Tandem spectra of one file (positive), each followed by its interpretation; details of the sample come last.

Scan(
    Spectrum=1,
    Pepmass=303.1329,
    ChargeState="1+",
    peak_list={70.0654: (24.9, "C4H8N+"), 72.0809: (10.2, "C4H10N+"), 80.0494: (7.9, "C5H6N+"), 84.0808: (44.5, "C5H10N+"), 86.0965: (62.1, "C5H12N+"), 96.0445: (12.9, "C5H6NO+"), 110.0709: 8.0, 116.0705: (15.3, "C5H10NO2+"), 120.0805: (7.9, "C8H10N+"), 134.0962: (20.3, "C9H12N+"), 136.1117: (23.6, "C9H14N+"), 164.1071: (11.1, "C10H14NO+"), 199.1807: 13.1, 303.1324: (100.0, "precursor")}
)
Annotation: Tentatively Aspergillspin B, OCC(O)C(O)CC(O)c1nccc2c1[nH]c1ccccc12 (C16H18N2O4, [M+H]+). A better scan would help confirm this. Confidence 0.53. It comes off at 1.6 min.
Structure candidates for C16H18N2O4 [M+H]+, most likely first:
  Aspergillspin B, OCC(O)C(O)CC(O)c1nccc2c1[nH]c1ccccc12 0.53
  none of these 0.47

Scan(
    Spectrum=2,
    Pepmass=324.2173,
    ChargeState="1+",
    peak_list={55.0546: (7.8, "C4H7+"), 70.0654: (16.8, "C4H8N+"), 72.0811: (9.7, "C4H10N+"), 84.0809: (28.8, "C5H10N+"), 86.0964: (14.1, "C5H12N+"), 101.0597: (10.2, "C5H9O2+"), 116.0704: (10.0, "C5H10NO2+"), 129.1019: 8.1, 181.0609: 13.8, 199.0711: 16.8, 207.1127: 34.7, 306.2056: (44.8, "C18H28NO3+"), 307.2080: 10.2, 324.2169: (100.0, "precursor")}
)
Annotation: Best ion formula, uncertain: C18H30NO4+. A better scan would help confirm this. Confidence 0.74. It comes off at 1.6 min.

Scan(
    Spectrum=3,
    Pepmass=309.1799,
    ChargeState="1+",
    peak_list={55.0547: (9.4, "C4H7+"), 56.0499: (10.9, "C3H6N+"), 70.0654: (60.9, "C4H8N+"), 72.0811: (34.7, "C4H10N+"), 84.0808: (100.0, "C5H10N+"), 86.0964: (65.3, "C5H12N+"), 110.0712: 9.5, 116.0703: (43.3, "C5H10NO2+"), 120.0807: (19.1, "C8H10N+"), 129.1022: (19.4, "C6H13N2O+"), 130.0860: (30.6, "C6H12NO2+"), 147.1129: (9.5, "C6H15N2O2+"), 192.1024: (10.5, "C11H14NO2+"), 309.1798: (72.9, "precursor")}
)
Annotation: Likely formula C16H24N2O4 ([M+H]+, ion C16H25N2O4+). Confidence 0.72. It comes off at 1.6 min.

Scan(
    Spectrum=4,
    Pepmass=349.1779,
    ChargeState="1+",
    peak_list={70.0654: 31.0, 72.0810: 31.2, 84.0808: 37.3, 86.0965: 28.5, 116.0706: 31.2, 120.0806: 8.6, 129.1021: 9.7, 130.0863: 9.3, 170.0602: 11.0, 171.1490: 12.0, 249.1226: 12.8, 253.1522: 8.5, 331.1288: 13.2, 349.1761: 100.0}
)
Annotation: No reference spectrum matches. Ranked ion formulas (unconfirmed): C15H29N2O5S+ 0.11. By mass alone: 120.0806 C8H10N+, 116.0706 C5H10NO2+, 86.0965 C5H12N+, 84.0808 C5H10N+, 72.0810 C4H10N+, 70.0654 C4H8N+. Often a marker: 120.0806 (phenylalanine immonium), 86.0965 (leucine or isoleucine immonium), 84.0808 (lysine or pipecolate immonium); isomers are possible. It comes off at 1.7 min.

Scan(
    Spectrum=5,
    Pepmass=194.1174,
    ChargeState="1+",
    peak_list={58.0655: (15.4, "C3H8N+"), 59.0495: (6.3, "C3H7O+"), 84.0807: (2.8, "C5H10N+"), 89.0597: 5.5, 107.0490: (2.9, "C7H7O+"), 123.0914: 5.3, 135.0438: (49.2, "C8H7O2+"), 136.0471: 4.9, 145.0283: 11.8, 150.1274: (2.9, "C10H16N+"), 153.0545: 2.8, 170.9727: 3.2, 177.0543: 19.6, 194.1172: (100.0, "precursor")}
)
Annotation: Best ion formula, uncertain: C11H16NO2+. Confidence 0.79. It comes off at 1.7 min.
Structure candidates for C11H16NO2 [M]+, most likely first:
  (4-carboxyphenyl)methyl-trimethylazanium, C[N+](C)(C)Cc1ccc(C(=O)O)cc1 0.16
  none of these 0.84

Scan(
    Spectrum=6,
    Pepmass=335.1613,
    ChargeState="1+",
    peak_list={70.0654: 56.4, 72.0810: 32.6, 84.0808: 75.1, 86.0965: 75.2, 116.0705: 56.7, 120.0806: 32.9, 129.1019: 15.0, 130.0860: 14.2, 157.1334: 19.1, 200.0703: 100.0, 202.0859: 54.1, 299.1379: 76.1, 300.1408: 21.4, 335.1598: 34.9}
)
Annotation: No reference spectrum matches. Ranked ion formulas (unconfirmed): C17H23N2O5+ 0.24. By mass alone: 120.0806 C8H10N+, 116.0705 C5H10NO2+, 86.0965 C5H12N+, 84.0808 C5H10N+, 72.0810 C4H10N+, 70.0654 C4H8N+. Often a marker: 120.0806 (phenylalanine immonium), 84.0808 (lysine or pipecolate immonium), 70.0654 (proline immonium); isomers are possible. It comes off at 1.8 min.

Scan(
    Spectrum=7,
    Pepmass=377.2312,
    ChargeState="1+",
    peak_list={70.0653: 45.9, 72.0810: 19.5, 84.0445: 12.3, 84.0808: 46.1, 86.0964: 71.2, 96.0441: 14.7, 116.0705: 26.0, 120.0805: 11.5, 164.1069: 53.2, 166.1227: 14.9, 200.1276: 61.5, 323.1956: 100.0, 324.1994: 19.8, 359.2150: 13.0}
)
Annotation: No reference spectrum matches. No formula scored well. By mass alone: 166.1227 C10H16NO+, 120.0805 C8H10N+, 116.0705 C5H10NO2+, 86.0964 C5H12N+, 84.0808 C5H10N+, 84.0445 C4H6NO+, 72.0810 C4H10N+, 70.0653 C4H8N+. Often a marker: 86.0964 (leucine or isoleucine immonium), 84.0808 (lysine or pipecolate immonium), 70.0653 (proline immonium); isomers are possible. It comes off at 1.8 min.

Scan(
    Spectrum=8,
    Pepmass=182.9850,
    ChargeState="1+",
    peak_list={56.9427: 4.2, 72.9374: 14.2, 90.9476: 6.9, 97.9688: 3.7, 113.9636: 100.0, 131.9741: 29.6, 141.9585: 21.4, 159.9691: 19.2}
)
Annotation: Reads as inorganic or metal-containing ion. Confidence 0.80. It comes off at 1.8 min.

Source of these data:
Organism: Mus musculus
MS platform: Q Exactive
Study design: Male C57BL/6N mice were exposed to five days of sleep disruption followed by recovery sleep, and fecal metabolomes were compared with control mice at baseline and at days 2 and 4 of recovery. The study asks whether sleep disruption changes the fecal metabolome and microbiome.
Method: C18 UHPLC, Q Exactive, positive mode
Material: feces
Strain: C57BL/6N
Project: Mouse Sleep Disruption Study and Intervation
